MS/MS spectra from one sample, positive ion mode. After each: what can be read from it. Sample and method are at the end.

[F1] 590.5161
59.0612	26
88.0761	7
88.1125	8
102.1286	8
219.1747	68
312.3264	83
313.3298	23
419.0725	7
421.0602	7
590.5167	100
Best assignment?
Low-mass fragments fit 102.1286 C6H16N+, 88.1125 C5H14N+, 59.0612 C2H7N2+. No confident formula. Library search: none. Observed at 8.1 min.

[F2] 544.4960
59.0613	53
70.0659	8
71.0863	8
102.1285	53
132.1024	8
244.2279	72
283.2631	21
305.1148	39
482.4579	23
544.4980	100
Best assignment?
Low-mass fragments fit 102.1285 C6H16N+, 71.0863 C5H11+, 59.0613 C2H7N2+. No confident formula. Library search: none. Observed at 6.4 min.

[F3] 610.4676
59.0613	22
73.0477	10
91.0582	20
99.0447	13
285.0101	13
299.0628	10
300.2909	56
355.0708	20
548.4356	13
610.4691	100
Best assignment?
Tentative composition C35H64NO7+. The call may need more than this one scan. Estimated probability 0.61. Observed at 4.1 min.

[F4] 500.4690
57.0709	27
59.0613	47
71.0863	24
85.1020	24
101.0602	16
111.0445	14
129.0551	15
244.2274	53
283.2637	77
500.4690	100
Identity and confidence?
Peaks explained: 283.2637 C18H35O2+, 244.2274 C14H30NO2+, 85.1020 C6H13+, 57.0709 C4H9+. Tentative composition C30H62NO4+. Estimated probability 0.59. Observed at 7.5 min.

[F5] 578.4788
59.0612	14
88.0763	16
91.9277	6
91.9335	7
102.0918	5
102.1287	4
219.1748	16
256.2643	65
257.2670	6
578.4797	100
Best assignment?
Low-mass fragments fit 102.1287 C6H16N+, 88.0763 C4H10NO+, 59.0612 C2H7N2+. No confident formula. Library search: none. Observed at 4.4 min.

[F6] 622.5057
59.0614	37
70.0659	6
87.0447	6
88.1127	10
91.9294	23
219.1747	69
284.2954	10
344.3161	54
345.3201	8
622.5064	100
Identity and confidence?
Low-mass fragments fit 88.1127 C5H14N+, 87.0447 C4H7O2+, 59.0614 C2H7N2+. No confident formula. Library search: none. Observed at 4.7 min.

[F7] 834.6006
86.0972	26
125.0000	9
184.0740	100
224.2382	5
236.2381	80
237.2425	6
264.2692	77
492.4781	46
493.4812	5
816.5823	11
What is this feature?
Low-mass fragments fit 86.0972 C5H12N+. No confident formula. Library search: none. Observed at 10.1 min.

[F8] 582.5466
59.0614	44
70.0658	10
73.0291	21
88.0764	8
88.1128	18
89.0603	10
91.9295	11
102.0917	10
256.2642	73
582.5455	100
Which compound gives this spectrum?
Main product ions: 256.2642 C16H34NO+, 73.0291 C3H5O2+. Tentative composition C36H72NO4+. Estimated probability 0.55. Observed at 10.0 min.

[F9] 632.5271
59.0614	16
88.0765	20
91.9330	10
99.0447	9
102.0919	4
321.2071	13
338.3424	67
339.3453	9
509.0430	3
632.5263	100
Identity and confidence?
Low-mass fragments fit 88.0765 C4H10NO+, 59.0614 C2H7N2+. No confident formula. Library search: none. Observed at 6.9 min.

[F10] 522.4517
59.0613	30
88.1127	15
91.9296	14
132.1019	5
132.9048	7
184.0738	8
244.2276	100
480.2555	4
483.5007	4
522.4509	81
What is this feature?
Tentative composition C30H61NNaO4+. This ion alone may not settle the call. Estimated probability 0.82. Observed at 7.4 min.

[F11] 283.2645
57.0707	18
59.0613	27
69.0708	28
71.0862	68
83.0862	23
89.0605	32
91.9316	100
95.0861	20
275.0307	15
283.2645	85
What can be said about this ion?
Assigned ions: 95.0861 C7H11+, 83.0862 C6H11+, 71.0862 C5H11+, 69.0708 C5H9+. Likely formula C18H34O2 ([M+H]+, ion C18H35O2+). Estimated probability 0.76. Observed at 5.7 min.
Chance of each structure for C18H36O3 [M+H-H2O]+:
10(S)-Hydroxyoctadecanoic acid, CCCCCCCCC(O)CCCCCCCCC(=O)O 0.15
none of these 0.85

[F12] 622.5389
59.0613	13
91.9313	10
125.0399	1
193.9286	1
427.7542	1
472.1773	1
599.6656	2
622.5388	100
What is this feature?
Tentative composition C36H73NNaO5+. This ion alone may not settle the call. Observed at 9.3 min.

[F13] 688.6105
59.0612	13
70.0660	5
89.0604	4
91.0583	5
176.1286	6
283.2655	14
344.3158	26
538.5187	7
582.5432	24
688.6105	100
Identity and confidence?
Low-mass fragments fit 89.0604 C4H9O2+, 70.0660 C4H8N+, 59.0612 C2H7N2+. No confident formula. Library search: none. Observed at 8.9 min.

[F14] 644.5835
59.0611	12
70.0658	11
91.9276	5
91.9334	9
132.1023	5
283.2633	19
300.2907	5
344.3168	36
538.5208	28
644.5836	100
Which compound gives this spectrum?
Tentative formulas, best first: C38H78NO6+ 0.63. Under C38H78NO6+: fragment formulas: 538.5208 C34H68NO3+, 344.3168 C20H42NO3+, 283.2633 C18H35O2+. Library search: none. Observed at 9.1 min.

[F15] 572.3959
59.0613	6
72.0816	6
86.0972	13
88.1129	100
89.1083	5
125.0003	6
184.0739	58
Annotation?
Low-mass fragments fit 88.1129 C5H14N+, 86.0972 C5H12N+, 72.0816 C4H10N+. No confident formula. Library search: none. Observed at 3.8 min.

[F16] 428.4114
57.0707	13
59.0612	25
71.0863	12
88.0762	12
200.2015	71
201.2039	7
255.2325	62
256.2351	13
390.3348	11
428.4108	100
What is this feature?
Low-mass fragments fit 71.0863 C5H11+, 59.0612 C2H7N2+, 57.0707 C4H9+. No confident formula. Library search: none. Observed at 6.0 min.

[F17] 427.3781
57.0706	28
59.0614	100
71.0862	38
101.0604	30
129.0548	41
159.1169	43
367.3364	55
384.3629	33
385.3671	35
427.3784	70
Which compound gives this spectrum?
Losses from the precursor: C2H2O to 385.3671. Main product ions: 385.3671 C24H49O3+, 159.1169 C12H15+, 129.0548 C6H9O3+, 71.0862 C5H11+. Tentative composition C26H51O4+. Estimated probability 0.54. Observed at 7.1 min.

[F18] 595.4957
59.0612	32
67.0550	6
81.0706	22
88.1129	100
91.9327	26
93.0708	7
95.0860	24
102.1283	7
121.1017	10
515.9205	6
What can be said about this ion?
Tentative composition C36H67O6+. This scan alone may not settle the call. Much of the strong signal is not assigned to this ion. Observed at 7.5 min.

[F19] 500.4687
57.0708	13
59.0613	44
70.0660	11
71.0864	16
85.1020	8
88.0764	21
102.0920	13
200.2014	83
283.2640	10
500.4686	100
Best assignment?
Fragments: 200.2014 C12H26NO+, 71.0864 C5H11+. Tentative composition C30H62NO4+. Likely class: Fatty Acyls. Estimated probability 0.72. Observed at 6.6 min.

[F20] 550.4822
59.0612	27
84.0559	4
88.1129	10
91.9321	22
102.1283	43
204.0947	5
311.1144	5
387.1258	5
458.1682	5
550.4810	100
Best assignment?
Ion formula C32H65NNaO4+; adduct and structure open. This ion alone may not settle the call. Observed at 8.3 min.

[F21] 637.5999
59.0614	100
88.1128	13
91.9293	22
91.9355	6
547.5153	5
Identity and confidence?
Low-mass fragments fit 88.1128 C5H14N+, 59.0614 C2H7N2+. No confident formula. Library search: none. Observed at 9.5 min.

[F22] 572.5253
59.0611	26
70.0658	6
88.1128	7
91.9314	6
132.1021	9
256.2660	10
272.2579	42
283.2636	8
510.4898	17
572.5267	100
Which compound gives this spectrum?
Low-mass fragments fit 88.1128 C5H14N+, 70.0658 C4H8N+, 59.0611 C2H7N2+. No confident formula. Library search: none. Observed at 7.7 min.

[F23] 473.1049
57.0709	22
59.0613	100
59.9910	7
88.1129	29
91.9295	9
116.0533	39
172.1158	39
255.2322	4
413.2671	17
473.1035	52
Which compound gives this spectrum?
Low-mass fragments fit 88.1129 C5H14N+, 59.0613 C2H7N2+, 57.0709 C4H9+. No confident formula. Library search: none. Observed at 5.8 min.

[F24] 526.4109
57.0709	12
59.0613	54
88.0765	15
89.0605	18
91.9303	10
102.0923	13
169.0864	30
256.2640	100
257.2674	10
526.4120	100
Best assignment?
Low-mass fragments fit 89.0605 C4H9O2+, 88.0765 C4H10NO+, 59.0613 C2H7N2+. No confident formula. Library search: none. Observed at 4.5 min.

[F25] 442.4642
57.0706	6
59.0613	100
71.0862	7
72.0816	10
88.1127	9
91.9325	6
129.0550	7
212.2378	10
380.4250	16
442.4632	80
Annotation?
Low-mass fragments fit 88.1127 C5H14N+, 72.0816 C4H10N+, 59.0613 C2H7N2+. No confident formula. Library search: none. Observed at 5.7 min.

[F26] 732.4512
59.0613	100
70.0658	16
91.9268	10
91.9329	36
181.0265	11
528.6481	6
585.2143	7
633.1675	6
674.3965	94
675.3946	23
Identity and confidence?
Low-mass fragments fit 70.0658 C4H8N+, 59.0613 C2H7N2+. No confident formula. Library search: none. Observed at 6.0 min.

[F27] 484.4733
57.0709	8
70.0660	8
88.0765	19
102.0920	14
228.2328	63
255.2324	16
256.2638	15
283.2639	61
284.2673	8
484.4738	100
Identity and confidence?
Fragment formulas: 283.2639 C18H35O2+, 256.2638 C16H34NO+, 255.2324 C16H31O2+, 228.2328 C14H30NO+, 102.0920 C5H12NO+, 88.0765 C4H10NO+. Tentative composition C30H62NO3+. Estimated probability 0.75. Observed at 9.7 min.

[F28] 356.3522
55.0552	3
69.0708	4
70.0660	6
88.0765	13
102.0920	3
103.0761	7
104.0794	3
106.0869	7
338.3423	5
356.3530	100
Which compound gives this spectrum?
Losses from the precursor: H2O to 338.3423. Assigned ions: 106.0869 C4H12NO2+, 103.0761 C5H11O2+, 88.0765 C4H10NO+. Likely n-oleyldiethanolamine, CCCCCCCCC=CCCCCCCCCN(CCO)CCO or a close isomer (C22H45NO2, [M+H]+). Estimated probability 0.70. Observed at 4.0 min.
Chance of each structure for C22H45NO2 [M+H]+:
n-oleyldiethanolamine, CCCCCCCCC=CCCCCCCCCN(CCO)CCO 0.70
none of these 0.30

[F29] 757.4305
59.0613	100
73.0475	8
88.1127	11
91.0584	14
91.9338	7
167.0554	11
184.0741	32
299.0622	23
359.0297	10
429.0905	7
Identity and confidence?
Low-mass fragments fit 88.1127 C5H14N+, 59.0613 C2H7N2+. No confident formula. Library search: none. Observed at 6.5 min.

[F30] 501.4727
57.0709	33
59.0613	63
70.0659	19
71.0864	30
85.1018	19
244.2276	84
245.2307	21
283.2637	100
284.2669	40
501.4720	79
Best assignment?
Low-mass fragments fit 71.0864 C5H11+, 59.0613 C2H7N2+, 57.0709 C4H9+. No confident formula. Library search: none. Observed at 7.4 min.

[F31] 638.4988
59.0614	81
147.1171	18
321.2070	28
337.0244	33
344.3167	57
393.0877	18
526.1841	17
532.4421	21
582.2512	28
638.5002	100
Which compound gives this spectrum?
Low-mass fragments fit 59.0614 C2H7N2+. No confident formula. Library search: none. Observed at 4.1 min.

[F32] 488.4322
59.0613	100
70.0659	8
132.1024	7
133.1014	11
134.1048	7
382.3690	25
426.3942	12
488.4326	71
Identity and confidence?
Low-mass fragments fit 70.0659 C4H8N+, 59.0613 C2H7N2+. No confident formula. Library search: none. Observed at 3.8 min.

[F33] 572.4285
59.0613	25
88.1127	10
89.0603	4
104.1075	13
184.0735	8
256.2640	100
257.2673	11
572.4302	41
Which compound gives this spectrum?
Low-mass fragments fit 104.1075 C5H14NO+, 88.1127 C5H14N+, 59.0613 C2H7N2+. No confident formula. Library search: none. Observed at 4.3 min.

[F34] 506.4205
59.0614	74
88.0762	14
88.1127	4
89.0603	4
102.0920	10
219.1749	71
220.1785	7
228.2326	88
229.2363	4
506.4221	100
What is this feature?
Low-mass fragments fit 88.0762 C4H10NO+, 59.0614 C2H7N2+. No confident formula. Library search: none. Observed at 4.0 min.

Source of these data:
Sample origin: Homo sapiens
Mass spectrometer: Q-Exactive
Preparation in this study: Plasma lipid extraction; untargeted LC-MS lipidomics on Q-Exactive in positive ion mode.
Method: positive mode LC-MS, Q-Exactive
Clinical group: early-stage lung cancer
Material: plasma
Data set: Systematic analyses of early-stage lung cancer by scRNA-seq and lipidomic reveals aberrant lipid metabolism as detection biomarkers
